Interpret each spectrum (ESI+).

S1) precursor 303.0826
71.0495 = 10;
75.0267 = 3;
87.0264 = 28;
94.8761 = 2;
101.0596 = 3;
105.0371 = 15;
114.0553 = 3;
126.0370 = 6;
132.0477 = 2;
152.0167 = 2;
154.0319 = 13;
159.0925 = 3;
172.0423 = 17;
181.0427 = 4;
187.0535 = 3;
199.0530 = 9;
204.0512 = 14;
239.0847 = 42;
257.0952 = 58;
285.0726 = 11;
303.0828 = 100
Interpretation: Best ion formula, uncertain: C12H19N2O3S2+. RT 2.6 min.
Fragment ions: m/z 303.0828 C12H19N2O3S2+ precursor | m/z 285.0726 C12H17N2O2S2+ (loss of H2O) | m/z 257.0952 C11H17N2O3S+ (loss of CH2S) | m/z 239.0847 C11H15N2O2S+ (loss of CH4OS) | m/z 204.0512 C8H14NOS2+ (loss of C4H5NO2) | m/z 199.0530 C8H11N2O2S+ | m/z 187.0535 C7H11N2O2S+ | m/z 181.0427 C8H9N2OS+ | m/z 172.0423 C7H10NO2S+ | m/z 159.0925 C10H11N2+ | m/z 154.0319 C7H8NOS+ | m/z 132.0477 C5H10NOS+ | m/z 126.0370 C6H8NS+ | m/z 114.0553 C5H8NO2+ | m/z 105.0371 C4H9OS+ | m/z 101.0596 C5H9O2+ | m/z 87.0264 C4H7S+ | m/z 75.0267 C3H7S+ | m/z 71.0495 C4H7O+

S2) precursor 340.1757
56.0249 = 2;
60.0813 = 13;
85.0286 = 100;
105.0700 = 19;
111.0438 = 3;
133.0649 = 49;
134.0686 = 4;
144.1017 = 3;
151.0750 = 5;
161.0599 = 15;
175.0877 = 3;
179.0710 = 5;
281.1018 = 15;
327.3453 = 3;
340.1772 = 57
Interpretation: Tentatively the lipid CAR 10:4;O2 (C17H25NO6, [M+H]+). RT 2.7 min.
Fragment ions: m/z 340.1772 C17H26NO6+ precursor | m/z 281.1018 C14H17O6+ (loss of C3H9N) | m/z 179.0710 C10H11O3+ | m/z 161.0599 C10H9O2+ | m/z 151.0750 C9H11O2+ | m/z 133.0649 C9H9O+ | m/z 105.0700 C8H9+ | m/z 85.0286 C4H5O2+ | m/z 60.0813 C3H10N+

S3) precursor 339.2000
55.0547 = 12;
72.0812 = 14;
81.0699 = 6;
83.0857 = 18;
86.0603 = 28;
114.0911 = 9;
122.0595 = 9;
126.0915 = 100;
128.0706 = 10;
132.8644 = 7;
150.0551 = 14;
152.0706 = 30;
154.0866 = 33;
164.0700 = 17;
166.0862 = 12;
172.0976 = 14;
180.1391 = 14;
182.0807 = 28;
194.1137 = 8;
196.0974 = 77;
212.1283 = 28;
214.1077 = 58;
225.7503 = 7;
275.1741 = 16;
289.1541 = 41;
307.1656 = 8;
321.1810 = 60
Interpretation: By mass alone: 172.0976 C8H14NO3+, 154.0866 C8H12NO2+, 128.0706 C6H10NO2+, 126.0915 C7H12NO+, 114.0911 C6H12NO+, 86.0603 C4H8NO+, 83.0857 C6H11+, 81.0699 C6H9+, 72.0812 C4H10N+, 55.0547 C4H7+. RT 2.9 min.

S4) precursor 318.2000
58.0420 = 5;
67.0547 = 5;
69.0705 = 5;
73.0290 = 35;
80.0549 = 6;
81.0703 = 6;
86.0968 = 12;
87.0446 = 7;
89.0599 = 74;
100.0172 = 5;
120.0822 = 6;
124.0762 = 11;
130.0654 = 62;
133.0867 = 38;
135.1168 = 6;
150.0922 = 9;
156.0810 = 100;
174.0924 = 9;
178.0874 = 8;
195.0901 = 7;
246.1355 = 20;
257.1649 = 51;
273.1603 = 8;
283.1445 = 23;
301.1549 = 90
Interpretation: By mass alone: 156.0810 C11H10N+, 135.1168 C10H15+, 133.0867 C6H13O3+, 130.0654 C9H8N+, 89.0599 C4H9O2+, 87.0446 C4H7O2+, 86.0968 C5H12N+, 81.0703 C6H9+, 73.0290 C3H5O2+, 69.0705 C5H9+. RT 3.1 min.

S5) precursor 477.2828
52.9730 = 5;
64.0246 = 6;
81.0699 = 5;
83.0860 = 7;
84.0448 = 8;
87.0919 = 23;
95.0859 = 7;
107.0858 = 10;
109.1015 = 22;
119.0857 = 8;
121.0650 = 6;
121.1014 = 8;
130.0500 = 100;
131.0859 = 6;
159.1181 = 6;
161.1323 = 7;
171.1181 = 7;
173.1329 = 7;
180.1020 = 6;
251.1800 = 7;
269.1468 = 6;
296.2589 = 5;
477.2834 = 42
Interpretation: By mass alone: 173.1329 C13H17+, 161.1323 C12H17+, 131.0859 C10H11+, 130.0500 C5H8NO3+, 121.1014 C9H13+, 121.0650 C8H9O+, 119.0857 C9H11+, 109.1015 C8H13+, 107.0858 C8H11+, 95.0859 C7H11+, 87.0919 C4H11N2+, 84.0448 C4H6NO+, 83.0860 C6H11+, 81.0699 C6H9+. RT 3.7 min.

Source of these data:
Source: Rattus norvegicus
Instrument: Q Exactive
Preparation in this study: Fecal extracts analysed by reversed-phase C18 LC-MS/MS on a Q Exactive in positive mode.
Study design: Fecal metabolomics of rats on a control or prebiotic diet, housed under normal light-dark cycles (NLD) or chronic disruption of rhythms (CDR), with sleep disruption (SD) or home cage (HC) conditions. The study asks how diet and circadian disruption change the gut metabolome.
Setting: normal light-dark cycle
Treatment: prebiotic diet
Material: feces
Title: ONR Primary - Rat - fecal
